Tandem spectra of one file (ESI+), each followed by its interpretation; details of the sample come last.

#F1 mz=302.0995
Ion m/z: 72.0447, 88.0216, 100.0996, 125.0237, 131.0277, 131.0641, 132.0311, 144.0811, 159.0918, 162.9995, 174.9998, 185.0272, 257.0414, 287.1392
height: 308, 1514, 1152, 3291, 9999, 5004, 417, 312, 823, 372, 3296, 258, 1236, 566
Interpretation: Best ion formula, uncertain: C12H20N3O2S2+. Estimated probability 0.73. Retention 2.3 min.
Annotated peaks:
- 257.0414 C10H13N2O2S2+ (C2H7N lost)
- 174.9998 C5H7N2OS2+
- 159.0918 C10H11N2+
- 131.0641 C5H11N2S+
- 131.0277 C4H7N2OS+
- 88.0216 C3H6NS+

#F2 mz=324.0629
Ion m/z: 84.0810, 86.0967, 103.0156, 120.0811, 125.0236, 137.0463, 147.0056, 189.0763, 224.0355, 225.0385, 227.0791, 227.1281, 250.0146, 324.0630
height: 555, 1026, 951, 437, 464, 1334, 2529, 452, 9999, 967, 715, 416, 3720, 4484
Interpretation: Low-mass fragments fit 137.0463 C5H5N4O+, 86.0967 C5H12N+, 84.0810 C5H10N+. Retention 2.3 min.

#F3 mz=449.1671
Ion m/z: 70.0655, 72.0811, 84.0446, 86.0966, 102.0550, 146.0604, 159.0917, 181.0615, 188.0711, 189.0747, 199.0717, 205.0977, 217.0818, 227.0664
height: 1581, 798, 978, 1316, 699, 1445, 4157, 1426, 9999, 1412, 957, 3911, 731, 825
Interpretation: Likely NC(CCC(=O)O)C(=O)NC(CC(=O)O)C(=O)NC(Cc1c[nH]c2ccccc12)C(=O)O or a close isomer (C20H24N4O8, [M+H]+). Class: Polypeptides. Estimated probability 0.70. Retention 2.3 min.
Annotated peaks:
- 227.0664 C9H11N2O5+
- 217.0818 C8H13N2O5+
- 205.0977 C11H13N2O2+
- 199.0717 C8H11N2O4+
- 188.0711 C11H10NO2+
- 181.0615 C8H9N2O3+
- 159.0917 C10H11N2+
- 146.0604 C9H8NO+
- 102.0550 C4H8NO2+
- 86.0966 C5H12N+
- 84.0446 C4H6NO+
- 72.0811 C4H10N+
- 70.0655 C4H8N+
Structure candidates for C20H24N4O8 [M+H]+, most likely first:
- NC(CCC(=O)O)C(=O)NC(CC(=O)O)C(=O)NC(Cc1c[nH]c2ccccc12)C(=O)O, p=0.70
- none of these, p=0.30

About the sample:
Organism: Homo sapiens
Instrument: Q Exactive
Preparation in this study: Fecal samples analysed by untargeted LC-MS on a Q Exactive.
Clinical group: inflammatory bowel disease
Material: feces
Dataset: IBD Stool Samples Metabolomics
